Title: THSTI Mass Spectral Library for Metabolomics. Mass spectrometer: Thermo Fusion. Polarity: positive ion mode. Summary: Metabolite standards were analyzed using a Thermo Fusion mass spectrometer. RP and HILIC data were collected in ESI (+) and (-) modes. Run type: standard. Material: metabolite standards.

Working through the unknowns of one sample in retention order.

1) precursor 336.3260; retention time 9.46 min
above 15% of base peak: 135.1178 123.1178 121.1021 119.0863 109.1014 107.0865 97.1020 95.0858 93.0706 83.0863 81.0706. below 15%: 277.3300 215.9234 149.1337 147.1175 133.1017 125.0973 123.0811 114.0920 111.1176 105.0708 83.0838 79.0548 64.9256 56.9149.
A weak lead: FA 22:2 amide, C22H41NO, [M+H]+.
Assigned peaks: 79.0548 = C6H7+; 81.0706 = C6H9+; 83.0863 = C6H11+; 93.0706 = C7H9+; 95.0858 = C7H11+; 97.1020 = C7H13+; 105.0708 = C8H9+; 107.0865 = C8H11+; 109.1014 = C8H13+; 111.1176 = C8H15+; 114.0920 = C6H12NO+; 119.0863 = C9H11+; 121.1021 = C9H13+; 123.0811 = C8H11O+; 123.1178 = C9H15+; 125.0973 = C8H13O+; 133.1017 = C10H13+; 135.1178 = C10H15+; 147.1175 = C11H15+; 149.1337 = C11H17+

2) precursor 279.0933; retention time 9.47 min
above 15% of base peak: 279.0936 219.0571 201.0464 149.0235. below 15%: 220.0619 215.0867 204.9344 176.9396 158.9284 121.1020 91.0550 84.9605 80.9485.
The ion is C18H16OP+. Much of the strong signal is not assigned to this ion.

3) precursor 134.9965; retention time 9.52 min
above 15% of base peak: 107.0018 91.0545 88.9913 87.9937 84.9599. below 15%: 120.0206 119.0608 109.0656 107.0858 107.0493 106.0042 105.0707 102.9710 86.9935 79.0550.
Probably not a sample metabolite as such: calcium adduct ion, CaC2H7O4+.

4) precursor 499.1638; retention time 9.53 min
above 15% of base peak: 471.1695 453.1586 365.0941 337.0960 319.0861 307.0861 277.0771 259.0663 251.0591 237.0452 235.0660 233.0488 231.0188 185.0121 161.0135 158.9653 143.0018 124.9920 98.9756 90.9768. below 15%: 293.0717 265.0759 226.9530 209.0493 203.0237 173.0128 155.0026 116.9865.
Losses from the precursor: CO to 471.1695, CH2O2 to 453.1586.

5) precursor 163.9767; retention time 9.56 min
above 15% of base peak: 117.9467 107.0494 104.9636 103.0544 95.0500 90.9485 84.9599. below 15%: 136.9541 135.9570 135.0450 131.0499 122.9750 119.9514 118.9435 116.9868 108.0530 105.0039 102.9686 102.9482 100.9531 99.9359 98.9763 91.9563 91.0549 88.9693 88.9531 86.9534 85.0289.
Likely inorganic or metal-containing ion.

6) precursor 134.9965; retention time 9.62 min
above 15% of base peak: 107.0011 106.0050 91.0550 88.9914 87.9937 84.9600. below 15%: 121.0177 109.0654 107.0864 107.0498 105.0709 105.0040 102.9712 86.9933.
Probably not a sample metabolite as such: calcium adduct ion, CaC2H7O4+.

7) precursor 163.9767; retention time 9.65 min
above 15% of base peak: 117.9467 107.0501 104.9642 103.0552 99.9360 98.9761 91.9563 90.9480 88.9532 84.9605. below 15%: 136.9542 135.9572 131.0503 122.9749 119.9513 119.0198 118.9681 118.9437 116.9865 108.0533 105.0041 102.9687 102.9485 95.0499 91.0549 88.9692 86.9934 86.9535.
Likely inorganic or metal-containing ion.

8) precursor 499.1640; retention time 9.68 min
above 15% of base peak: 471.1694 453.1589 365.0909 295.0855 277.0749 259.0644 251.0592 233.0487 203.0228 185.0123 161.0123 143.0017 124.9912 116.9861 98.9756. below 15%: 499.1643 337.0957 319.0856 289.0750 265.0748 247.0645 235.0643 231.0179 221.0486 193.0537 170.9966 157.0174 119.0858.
Losses from the precursor: CO to 471.1694, CH2O2 to 453.1589. Fragments with one fitting formula: 119.0858 C9H11+.

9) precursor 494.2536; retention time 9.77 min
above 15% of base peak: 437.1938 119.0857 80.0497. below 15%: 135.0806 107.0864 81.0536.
Fragments with one fitting formula: 135.0806 C9H11O+, 119.0857 C9H11+, 80.0497 C5H6N+.

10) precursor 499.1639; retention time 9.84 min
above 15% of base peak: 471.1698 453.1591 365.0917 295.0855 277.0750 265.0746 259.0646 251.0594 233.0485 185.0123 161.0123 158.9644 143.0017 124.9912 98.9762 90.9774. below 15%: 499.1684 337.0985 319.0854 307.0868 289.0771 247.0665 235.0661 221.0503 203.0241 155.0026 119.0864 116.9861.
Losses from the precursor: CO to 471.1698, CH2O2 to 453.1591.

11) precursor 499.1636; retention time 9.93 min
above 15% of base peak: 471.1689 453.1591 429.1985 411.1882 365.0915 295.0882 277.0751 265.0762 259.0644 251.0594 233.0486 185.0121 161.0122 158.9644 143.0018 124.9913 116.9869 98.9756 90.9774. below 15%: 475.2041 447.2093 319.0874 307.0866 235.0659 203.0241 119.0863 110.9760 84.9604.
Losses from the precursor: CO to 471.1689, CH2O2 to 453.1591. Fragments with one fitting formula: 119.0863 C9H11+.

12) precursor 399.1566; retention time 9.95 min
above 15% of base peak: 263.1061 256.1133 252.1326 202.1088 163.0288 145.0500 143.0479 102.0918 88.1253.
Fragments with one fitting formula: 145.0500 C6H9O4+, 102.0918 C5H12NO+.

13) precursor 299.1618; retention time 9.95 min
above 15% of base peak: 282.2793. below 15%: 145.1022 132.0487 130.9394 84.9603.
The ion is C17H24NaO3+. This ion alone may not settle the call. Much of the strong signal is not assigned to this ion.

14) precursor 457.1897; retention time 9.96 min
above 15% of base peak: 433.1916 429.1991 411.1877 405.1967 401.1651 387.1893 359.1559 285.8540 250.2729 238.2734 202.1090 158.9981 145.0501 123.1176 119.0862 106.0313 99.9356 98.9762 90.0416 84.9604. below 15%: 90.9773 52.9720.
Fragments with one fitting formula: 145.0501 C6H9O4+, 123.1176 C9H15+, 119.0862 C9H11+.

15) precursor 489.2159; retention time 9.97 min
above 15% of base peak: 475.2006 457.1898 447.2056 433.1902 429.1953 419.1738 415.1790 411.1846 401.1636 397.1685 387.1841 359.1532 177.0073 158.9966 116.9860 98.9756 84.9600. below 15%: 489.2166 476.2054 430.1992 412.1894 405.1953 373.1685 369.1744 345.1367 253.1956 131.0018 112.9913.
Losses from the precursor: CH4O to 457.1898, C2H2O to 447.2056, C2H4O2 to 429.1953.
